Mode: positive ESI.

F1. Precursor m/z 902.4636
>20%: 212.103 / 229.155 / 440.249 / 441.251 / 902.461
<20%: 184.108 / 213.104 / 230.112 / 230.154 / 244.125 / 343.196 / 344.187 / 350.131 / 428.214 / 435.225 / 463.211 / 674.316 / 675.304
Tentatively CCC(C)C(NC(=O)C1CCCN1C(=O)C(CC(N)=O)NC(=O)C1CCCN1C(=O)C(NC(=O)C(CC(=O)O)NC(=O)C(CO)NC(=O)C(N)Cc1ccccc1)C(C)CC)C(=O)O or a related isomer (C42H63N9O13, [M+H]+). Likely class: Peptidomimetics. Retention 3.6 min.
Structure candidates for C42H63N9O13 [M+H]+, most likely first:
0.28 CCC(C)C(NC(=O)C1CCCN1C(=O)C(CC(N)=O)NC(=O)C1CCCN1C(=O)C(NC(=O)C(CC(=O)O)NC(=O)C(CO)NC(=O)C(N)Cc1ccccc1)C(C)CC)C(=O)O
0.72 other
Peaks:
m/z 902.461 C42H64N9O13+ precursor
m/z 344.187 C21H22N5+
m/z 343.196 C14H31O9+
m/z 230.154 C15H20NO+
m/z 229.155 C11H21N2O3+
m/z 212.103 C9H14N3O3+
m/z 184.108 C8H14N3O2+

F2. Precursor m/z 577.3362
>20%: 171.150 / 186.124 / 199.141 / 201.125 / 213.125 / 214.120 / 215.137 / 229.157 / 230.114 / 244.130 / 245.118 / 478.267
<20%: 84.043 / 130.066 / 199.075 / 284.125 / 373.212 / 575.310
Small ions: 171.150 C9H19N2O+. No confident formula. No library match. Retention 3.5 min.

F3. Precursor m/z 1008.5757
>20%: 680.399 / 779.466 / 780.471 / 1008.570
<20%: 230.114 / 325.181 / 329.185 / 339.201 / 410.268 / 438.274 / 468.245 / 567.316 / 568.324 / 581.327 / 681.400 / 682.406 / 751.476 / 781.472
Tentatively CCC(C)C(NC(=O)C(CCC(=O)O)NC(=O)C(CC(C)C)NC(=O)C(CCC(N)=O)NC(=O)C1CCCN1C(=O)C(N)C(C)C)C(=O)NC(C(=O)N1CCCC1C(=O)NC(CC(N)=O)C(=O)O)C(C)C or a related isomer (C46H77N11O14, [M+H]+). Retention 3.5 min.
Structure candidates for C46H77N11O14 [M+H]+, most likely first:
0.62 CCC(C)C(NC(=O)C(CCC(=O)O)NC(=O)C(CC(C)C)NC(=O)C(CCC(N)=O)NC(=O)C1CCCN1C(=O)C(N)C(C)C)C(=O)NC(C(=O)N1CCCC1C(=O)NC(CC(N)=O)C(=O)O)C(C)C
0.38 other
Peaks:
m/z 1008.570 C46H78N11O14+ precursor
m/z 329.185 C19H25N2O3+
m/z 325.181 C21H25O3+
m/z 230.114 C9H16N3O4+

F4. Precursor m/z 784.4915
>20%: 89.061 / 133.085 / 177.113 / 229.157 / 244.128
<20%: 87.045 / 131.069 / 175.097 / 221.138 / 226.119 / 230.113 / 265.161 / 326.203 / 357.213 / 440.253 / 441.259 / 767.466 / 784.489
Tentative composition C34H74NO18+. A better scan would help confirm this. Retention 3.6 min.

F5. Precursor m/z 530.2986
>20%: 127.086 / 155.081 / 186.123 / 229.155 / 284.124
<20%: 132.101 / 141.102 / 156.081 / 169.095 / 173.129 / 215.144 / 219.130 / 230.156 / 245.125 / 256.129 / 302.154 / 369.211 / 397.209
Tentatively CCC(C)C(NC(=O)C1CCCN1C(=O)C(Cc1ccccc1)NC(=O)C1CCCN1C(=O)CN)C(=O)O or a related isomer (C27H39N5O6, [M+H]+). Likely class: Polypeptides. Retention 3.8 min.
Structure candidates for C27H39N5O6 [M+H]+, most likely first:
0.41 CCC(C)C(NC(=O)C1CCCN1C(=O)C(Cc1ccccc1)NC(=O)C1CCCN1C(=O)CN)C(=O)O
0.18 CC(C)CC(NC(=O)C1CCCN1C(=O)C(Cc1ccccc1)NC(=O)C1CCCN1C(=O)CN)C(=O)O
0.41 other
Peaks:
m/z 397.209 C18H29N4O6+
m/z 284.124 C12H18N3O5+
m/z 256.129 C11H18N3O4+
m/z 245.125 C9H17N4O4+
m/z 229.155 C11H21N2O3+
m/z 215.144 C15H19O+
m/z 186.123 C8H16N3O2+
m/z 173.129 C8H17N2O2+
m/z 156.081 C11H10N+
m/z 155.081 C7H11N2O2+
m/z 141.102 C7H13N2O+
m/z 132.101 C6H14NO2+
m/z 127.086 C6H11N2O+

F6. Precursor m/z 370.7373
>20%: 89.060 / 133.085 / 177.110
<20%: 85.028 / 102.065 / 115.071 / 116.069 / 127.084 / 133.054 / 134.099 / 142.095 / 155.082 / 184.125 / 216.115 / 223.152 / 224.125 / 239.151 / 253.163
Small ions: 155.082 C7H11N2O2+, 85.028 C4H5O2+. No confident formula. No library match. Retention 3.5 min.

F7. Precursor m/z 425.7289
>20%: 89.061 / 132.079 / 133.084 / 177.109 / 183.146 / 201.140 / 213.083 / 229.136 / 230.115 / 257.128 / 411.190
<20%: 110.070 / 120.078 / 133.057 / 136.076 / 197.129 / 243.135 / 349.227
Small ions: 136.076 C8H10NO+. No confident formula. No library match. Retention 3.6 min.

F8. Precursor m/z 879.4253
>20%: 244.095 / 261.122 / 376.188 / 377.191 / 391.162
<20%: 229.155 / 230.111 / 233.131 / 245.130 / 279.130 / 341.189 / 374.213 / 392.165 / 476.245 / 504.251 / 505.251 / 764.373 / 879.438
Ion C43H59N8O12+, likely [M+H]+ of C43H58N8O12; structure open. Retention 3.8 min.
Peaks:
m/z 376.188 C20H22N7O+
m/z 279.130 C9H19N4O6+
m/z 261.122 C12H15N5O2+•
m/z 244.095 C12H12N4O2+•
m/z 229.155 C11H21N2O3+

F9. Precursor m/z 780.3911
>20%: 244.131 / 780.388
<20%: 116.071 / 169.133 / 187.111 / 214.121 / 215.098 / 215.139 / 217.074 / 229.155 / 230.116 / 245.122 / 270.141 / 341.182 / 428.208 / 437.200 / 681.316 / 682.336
Ion C37H55N7NaO10+, likely [M+Na]+ of C37H55N7O10; structure open. This ion alone may not settle the call. Retention 3.7 min.
Peaks:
m/z 780.388 C37H55N7NaO10+ precursor
m/z 341.182 C15H25N4O5+
m/z 270.141 C7H20N5O6+
m/z 245.122 C7H18N4NaO4+
m/z 229.155 C11H21N2O3+
m/z 217.074 C13H10N2Na+
m/z 215.139 C10H19N2O3+
m/z 215.098 C4H15N4O6+
m/z 214.121 C12H17NNaO+
m/z 169.133 C9H17N2O+
m/z 116.071 C5H10NO2+

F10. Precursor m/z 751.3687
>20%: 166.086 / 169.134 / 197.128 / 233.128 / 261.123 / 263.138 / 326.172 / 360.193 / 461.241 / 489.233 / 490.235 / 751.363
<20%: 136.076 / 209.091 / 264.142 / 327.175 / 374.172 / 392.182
Likely CC(C)C(NC(=O)C1CCCN1C(=O)C(N)Cc1ccc(O)cc1)C(=O)NC(CCC(=O)O)C(=O)N1CCCC1C(=O)NC(Cc1ccccc1)C(=O)O or a close isomer (C38H50N6O10, [M+H]+). Likely class: Carboxylic acids and derivatives. Retention 3.6 min.
Structure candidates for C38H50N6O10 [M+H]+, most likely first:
0.77 CC(C)C(NC(=O)C1CCCN1C(=O)C(N)Cc1ccc(O)cc1)C(=O)NC(CCC(=O)O)C(=O)N1CCCC1C(=O)NC(Cc1ccccc1)C(=O)O
0.23 other
Peaks:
m/z 751.363 C38H51N6O10+ precursor
m/z 489.233 C24H33N4O7+
m/z 392.182 C19H26N3O6+
m/z 374.172 C19H24N3O5+
m/z 326.172 C15H24N3O5+
m/z 263.138 C14H19N2O3+
m/z 261.123 C14H17N2O3+
m/z 233.128 C13H17N2O2+
m/z 209.091 C8H11N5O2+•
m/z 197.128 C10H17N2O2+
m/z 169.134 C9H17N2O+
m/z 166.086 C9H12NO2+
m/z 136.076 C8H10NO+

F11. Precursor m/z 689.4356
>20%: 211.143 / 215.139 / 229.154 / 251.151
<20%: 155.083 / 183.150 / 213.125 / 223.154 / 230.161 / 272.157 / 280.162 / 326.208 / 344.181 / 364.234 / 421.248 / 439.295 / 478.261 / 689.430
Tentatively CC(C)CC(N)C(=O)NC(Cc1cnc[nH]1)C(=O)NC(CC(C)C)C(=O)N1CCCC1C(=O)NC(CC(C)C)C(=O)N1CCCC1C(=O)O or a related isomer (C34H56N8O7, [M+H]+). Retention 3.7 min.
Peaks:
m/z 689.430 C34H57N8O7+ precursor
m/z 439.295 C27H39N2O3+
m/z 421.248 C26H33N2O3+
m/z 344.181 C15H26N3O6+
m/z 280.162 C9H22N5O5+
m/z 272.157 C7H22N5O6+
m/z 251.151 C12H19N4O2+
m/z 230.161 C9H20N5O2+
m/z 229.154 C11H21N2O3+
m/z 223.154 C10H23O5+
m/z 215.139 C10H19N2O3+
m/z 213.125 C13H15N3+•
m/z 183.150 C10H19N2O+

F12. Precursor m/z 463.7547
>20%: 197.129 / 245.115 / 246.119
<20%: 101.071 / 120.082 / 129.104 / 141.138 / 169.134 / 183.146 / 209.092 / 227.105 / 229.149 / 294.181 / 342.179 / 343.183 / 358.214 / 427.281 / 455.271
Small ions: 169.134 C9H17N2O+, 141.138 C8H17N2+, 101.071 C4H9N2O+. No confident formula. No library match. Retention 3.7 min.

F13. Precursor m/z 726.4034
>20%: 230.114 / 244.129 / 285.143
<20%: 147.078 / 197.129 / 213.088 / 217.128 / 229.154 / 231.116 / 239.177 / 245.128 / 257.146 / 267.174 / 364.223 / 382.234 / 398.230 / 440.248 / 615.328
Tentative composition C33H56N7O11+. Retention 3.6 min.
Peaks:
m/z 382.234 C19H32N3O5+
m/z 364.223 C19H30N3O4+
m/z 285.143 C11H19N5O4+•
m/z 267.174 C19H23O+
m/z 257.146 C7H21N4O6+
m/z 245.128 C14H17N2O2+
m/z 229.154 C11H21N2O3+
m/z 213.088 C10H9N6+
m/z 197.129 C10H17N2O2+

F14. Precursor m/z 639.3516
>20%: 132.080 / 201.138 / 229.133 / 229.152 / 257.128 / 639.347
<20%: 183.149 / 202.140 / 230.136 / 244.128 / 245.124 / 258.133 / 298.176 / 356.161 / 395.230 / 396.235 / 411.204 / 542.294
Ion C33H47N6O7+, likely [M+H]+ of C33H46N6O7; structure open. Retention 3.8 min.
Peaks:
m/z 639.347 C33H47N6O7+ precursor
m/z 411.204 C24H29NO5+•
m/z 395.230 C19H31N4O5+
m/z 356.161 C19H22N3O4+
m/z 298.176 C14H24N3O4+
m/z 257.128 C15H17N2O2+
m/z 245.124 C9H17N4O4+
m/z 229.133 C14H17N2O+
m/z 201.138 C13H17N2+
m/z 183.149 C10H19N2O+
m/z 132.080 C9H10N+

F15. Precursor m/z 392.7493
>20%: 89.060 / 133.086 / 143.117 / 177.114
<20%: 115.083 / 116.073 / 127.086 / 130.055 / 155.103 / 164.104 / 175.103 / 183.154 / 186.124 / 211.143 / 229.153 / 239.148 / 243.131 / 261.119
Small ions: 133.086 C6H13O3+, 127.086 C6H11N2O+, 89.060 C4H9O2+. Often a marker: 133.086 (polyethylene glycol unit), 89.060 (polyethylene glycol unit); isomers are possible. No confident formula. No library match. Retention 3.6 min.

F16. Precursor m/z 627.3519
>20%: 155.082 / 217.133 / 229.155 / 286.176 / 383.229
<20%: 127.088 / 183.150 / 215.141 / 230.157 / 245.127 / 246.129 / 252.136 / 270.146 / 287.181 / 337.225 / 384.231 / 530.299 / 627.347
Likely Isoleucine, L-prolyl-phenylalanyl-prolylglycyl-prolyl-, CCC(C)C(NC(=O)C1CCCN1C(=O)CNC(=O)C1CCCN1C(=O)C(Cc1ccccc1)NC(=O)C1CCCN1)C(=O)O or a close isomer (C32H46N6O7, [M+H]+). Likely class: Polypeptides. Retention 3.6 min.
Structure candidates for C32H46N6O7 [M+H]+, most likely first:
0.70 Isoleucine, L-prolyl-phenylalanyl-prolylglycyl-prolyl-, CCC(C)C(NC(=O)C1CCCN1C(=O)CNC(=O)C1CCCN1C(=O)C(Cc1ccccc1)NC(=O)C1CCCN1)C(=O)O
0.03 CC(C)CC(NC(=O)C1CCCN1C(=O)CNC(=O)C1CCCN1C(=O)C(Cc1ccccc1)NC(=O)C1CCCN1)C(=O)O (in silico)
0.27 other
Peaks:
m/z 627.347 C32H47N6O7+ precursor
m/z 383.229 C18H31N4O5+
m/z 286.176 C13H24N3O4+
m/z 245.127 C12H15N5O+•
m/z 229.155 C11H21N2O3+
m/z 217.133 C13H17N2O+
m/z 215.141 C13H17N3+•
m/z 155.082 C7H11N2O2+
m/z 127.088 C6H11N2O+

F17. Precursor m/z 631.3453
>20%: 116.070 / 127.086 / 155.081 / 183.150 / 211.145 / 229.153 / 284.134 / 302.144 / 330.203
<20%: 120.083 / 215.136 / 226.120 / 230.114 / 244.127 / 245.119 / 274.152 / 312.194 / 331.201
Ion C31H47N6O8+, likely [M+H]+ of C31H46N6O8; structure open. Likely class: Polypeptides. A better scan would help confirm this. Retention 3.5 min.
Peaks:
m/z 330.203 C15H28N3O5+
m/z 284.134 C10H22NO8+
m/z 245.119 C18H15N+•
m/z 230.114 C9H16N3O4+
m/z 226.120 C12H18O4+•
m/z 183.150 C10H19N2O+
m/z 155.081 C7H11N2O2+
m/z 127.086 C6H11N2O+
m/z 116.070 C5H10NO2+

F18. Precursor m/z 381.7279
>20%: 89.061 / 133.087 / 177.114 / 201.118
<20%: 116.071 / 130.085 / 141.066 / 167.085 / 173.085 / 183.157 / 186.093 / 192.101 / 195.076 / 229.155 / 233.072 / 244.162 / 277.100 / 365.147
Small ions: 141.066 C6H9N2O2+. No confident formula. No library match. Retention 3.5 min.

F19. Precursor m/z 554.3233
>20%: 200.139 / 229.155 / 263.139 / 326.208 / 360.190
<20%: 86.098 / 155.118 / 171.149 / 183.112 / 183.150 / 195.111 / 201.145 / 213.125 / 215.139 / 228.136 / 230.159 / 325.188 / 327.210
Tentative composition C26H44N5O8+. Retention 3.5 min.
Peaks:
m/z 360.190 C16H28N2O7+•
m/z 326.208 C16H28N3O4+
m/z 263.139 C14H19N2O3+
m/z 229.155 C11H21N2O3+
m/z 215.139 C10H19N2O3+
m/z 200.139 C9H18N3O2+
m/z 183.150 C10H19N2O+
m/z 183.112 C9H15N2O2+
m/z 171.149 C9H19N2O+
m/z 155.118 C8H15N2O+

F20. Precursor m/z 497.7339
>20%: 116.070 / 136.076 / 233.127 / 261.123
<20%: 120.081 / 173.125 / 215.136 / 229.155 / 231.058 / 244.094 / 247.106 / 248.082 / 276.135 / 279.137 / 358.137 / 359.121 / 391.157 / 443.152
Small ions: 136.076 C8H10NO+, 120.081 C8H10N+, 116.070 C5H10NO2+. Often a marker: 136.076 (tyrosine immonium); isomers are possible. No confident formula. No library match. Retention 3.8 min.

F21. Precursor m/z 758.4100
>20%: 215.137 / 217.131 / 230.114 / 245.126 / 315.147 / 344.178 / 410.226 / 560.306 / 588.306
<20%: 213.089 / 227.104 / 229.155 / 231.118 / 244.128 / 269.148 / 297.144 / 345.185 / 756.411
Ion C37H56N7O10+, likely [M+H]+ of C37H55N7O10; structure open. A better scan would help confirm this. Retention 3.8 min.
Structure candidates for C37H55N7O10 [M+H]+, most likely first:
0.16 CC(NC(=O)C(N)C(C)C)C(=O)N1CCCC1C(=O)NC(Cc1ccccc1)C(=O)N1CCCC1C(=O)NC(CCC(=O)O)C(=O)NC(C(=O)O)C(C)C (in silico)
0.84 other
Peaks:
m/z 588.306 C34H42N3O6+
m/z 410.226 C15H32N5O8+
m/z 345.185 C24H25O2+
m/z 344.178 C10H26N5O8+
m/z 297.144 C14H21N2O5+
m/z 230.114 C9H16N3O4+
m/z 229.155 C11H21N2O3+
m/z 227.104 C11H11N6+
m/z 213.089 C10H9N6+

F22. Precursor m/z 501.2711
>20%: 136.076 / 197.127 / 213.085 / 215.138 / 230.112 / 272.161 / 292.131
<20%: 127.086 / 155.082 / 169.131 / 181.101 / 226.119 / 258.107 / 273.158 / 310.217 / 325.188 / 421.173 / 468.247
Small ions: 155.082 C7H11N2O2+, 136.076 C8H10NO+. Often a marker: 136.076 (tyrosine immonium); isomers are possible. No confident formula. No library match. Retention 3.6 min.

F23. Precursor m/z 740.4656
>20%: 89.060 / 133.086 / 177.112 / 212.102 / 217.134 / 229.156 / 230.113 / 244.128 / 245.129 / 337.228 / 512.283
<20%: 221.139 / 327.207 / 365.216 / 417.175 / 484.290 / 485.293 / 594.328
Tentative composition C32H70NO17+. The call may need more than this one scan. Retention 3.5 min.

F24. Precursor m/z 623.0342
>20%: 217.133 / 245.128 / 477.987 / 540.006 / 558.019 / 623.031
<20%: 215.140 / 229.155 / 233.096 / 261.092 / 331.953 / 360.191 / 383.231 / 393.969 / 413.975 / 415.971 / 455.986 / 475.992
No confident formula. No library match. Retention 3.6 min.

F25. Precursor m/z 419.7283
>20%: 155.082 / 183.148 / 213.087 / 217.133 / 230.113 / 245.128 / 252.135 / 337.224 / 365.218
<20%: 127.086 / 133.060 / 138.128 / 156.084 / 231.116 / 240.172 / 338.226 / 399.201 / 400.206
Small ions: 155.082 C7H11N2O2+, 138.128 C9H16N+. No confident formula. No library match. Retention 3.5 min.

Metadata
MS platform: maXis
Sample: setting: bioreactor; treatment: Cholic acid; time: 3 h
Project: Bile Acid Bioreactor Samples
